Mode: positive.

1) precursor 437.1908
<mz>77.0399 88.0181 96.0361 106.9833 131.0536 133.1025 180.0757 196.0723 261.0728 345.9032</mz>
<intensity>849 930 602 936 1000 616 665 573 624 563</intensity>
Ion formula probably C24H30NaO6+. This scan alone may not settle the call. Eluted at 140 s.

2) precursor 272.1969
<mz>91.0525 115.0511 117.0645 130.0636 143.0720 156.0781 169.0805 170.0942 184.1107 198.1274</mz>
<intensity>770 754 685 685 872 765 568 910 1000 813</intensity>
Candidate ion formulas, none certain: C13H26N3O3+ (score 0.14, explains 74%). Fragments with one fitting formula: 117.0645 C4H9N2O2+. Eluted at 139 s.

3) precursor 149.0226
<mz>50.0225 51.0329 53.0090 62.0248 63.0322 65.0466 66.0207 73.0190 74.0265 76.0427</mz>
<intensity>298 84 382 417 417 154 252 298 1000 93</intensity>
Ion formula probably C8H5O3+. Much of the strong signal is not assigned to this ion. Eluted at 153 s.

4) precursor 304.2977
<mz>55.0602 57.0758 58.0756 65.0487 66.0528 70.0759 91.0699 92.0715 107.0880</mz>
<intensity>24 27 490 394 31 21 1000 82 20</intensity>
The ion is C21H38N+. Much of the strong signal is not assigned to this ion. Eluted at 155 s.

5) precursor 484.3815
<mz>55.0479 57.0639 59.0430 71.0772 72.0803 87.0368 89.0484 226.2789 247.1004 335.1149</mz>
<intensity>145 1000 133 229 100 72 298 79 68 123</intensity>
The ion is C24H54NO8+. This scan alone may not settle the call. Much of the strong signal is not assigned to this ion. Eluted at 143 s.

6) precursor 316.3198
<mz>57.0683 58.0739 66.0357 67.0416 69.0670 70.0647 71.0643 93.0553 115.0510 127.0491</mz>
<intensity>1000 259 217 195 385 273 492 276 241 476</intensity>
The ion is C19H42NO2+. This scan alone may not settle the call. Much of the strong signal is not assigned to this ion. Eluted at 148 s.

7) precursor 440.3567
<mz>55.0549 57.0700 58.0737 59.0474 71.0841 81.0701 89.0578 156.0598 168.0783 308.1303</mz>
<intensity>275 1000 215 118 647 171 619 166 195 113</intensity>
C22H50NO7+; most likely C22H46O7 as [M+NH4]+. No structure assigned. Likely class: Organooxygen compounds. Estimated probability 0.81. Eluted at 144 s.
Ranked candidates for C22H46O7 [M+NH4]+: CCCCCCCCCCOCCOCCOCCOCCOCCOCCO: 0.50; not listed: 0.50

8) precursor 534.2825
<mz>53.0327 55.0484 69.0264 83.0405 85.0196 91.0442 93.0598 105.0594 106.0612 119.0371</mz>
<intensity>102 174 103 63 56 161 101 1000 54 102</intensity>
Ion formula probably C35H37N2O3+. What was isolated is the M+1 isotope of that ion. Eluted at 162 s.

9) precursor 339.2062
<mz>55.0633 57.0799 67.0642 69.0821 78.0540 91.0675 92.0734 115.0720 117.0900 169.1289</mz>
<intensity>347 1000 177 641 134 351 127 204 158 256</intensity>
Ion formula probably C21H27N2O2+. This scan alone may not settle the call. Much of the strong signal is not assigned to this ion. Eluted at 156 s.

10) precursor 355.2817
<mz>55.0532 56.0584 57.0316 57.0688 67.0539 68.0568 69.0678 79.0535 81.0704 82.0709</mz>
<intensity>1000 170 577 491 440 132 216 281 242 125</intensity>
Ion formula probably C21H39O4+. This scan alone may not settle the call. Estimated probability 0.79. Eluted at 150 s.

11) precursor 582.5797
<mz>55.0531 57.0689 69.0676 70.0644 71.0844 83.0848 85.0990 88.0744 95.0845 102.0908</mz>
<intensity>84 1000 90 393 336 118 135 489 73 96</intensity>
Candidate ion formulas, none certain: C37H76NO3+ (score 0.82, explains 71%). The first would be C37H75NO3 as [M+H]+. Fragments with one fitting formula: 88.0744 C4H10NO+, 70.0644 C4H8N+, 57.0689 C4H9+. Often a marker: 70.0644 (proline immonium); isomers are possible. Eluted at 150 s.

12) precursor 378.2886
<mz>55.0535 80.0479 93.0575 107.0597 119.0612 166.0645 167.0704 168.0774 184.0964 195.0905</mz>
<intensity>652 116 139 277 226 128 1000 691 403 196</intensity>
Fragments with one fitting formula: 55.0535 C4H7+. Eluted at 152 s.

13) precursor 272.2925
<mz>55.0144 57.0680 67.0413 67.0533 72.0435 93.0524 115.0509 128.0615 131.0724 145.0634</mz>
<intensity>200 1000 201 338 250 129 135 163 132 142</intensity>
Ion formula probably C17H38NO+. This scan alone may not settle the call. Much of the strong signal is not assigned to this ion. Eluted at 142 s.

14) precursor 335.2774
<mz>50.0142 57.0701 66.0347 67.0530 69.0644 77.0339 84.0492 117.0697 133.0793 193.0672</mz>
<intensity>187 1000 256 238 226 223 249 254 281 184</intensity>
The ion is C18H39O5+. This scan alone may not settle the call. Much of the strong signal is not assigned to this ion. Eluted at 147 s.

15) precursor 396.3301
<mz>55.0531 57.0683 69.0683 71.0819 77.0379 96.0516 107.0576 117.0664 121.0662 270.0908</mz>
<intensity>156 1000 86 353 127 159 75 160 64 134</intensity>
C20H46NO6+; most likely C20H42O6 as [M+NH4]+. No structure assigned. Likely class: Organooxygen compounds. This scan alone may not settle the call. Estimated probability 0.71. Eluted at 145 s.

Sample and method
Organism: Antarctic bacteria
MS platform: Agilent QTOF
Study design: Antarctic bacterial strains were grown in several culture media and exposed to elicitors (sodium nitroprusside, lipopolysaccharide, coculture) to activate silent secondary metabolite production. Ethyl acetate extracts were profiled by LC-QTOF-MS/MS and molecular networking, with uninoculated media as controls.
Sample metadata: medium: ES
Study: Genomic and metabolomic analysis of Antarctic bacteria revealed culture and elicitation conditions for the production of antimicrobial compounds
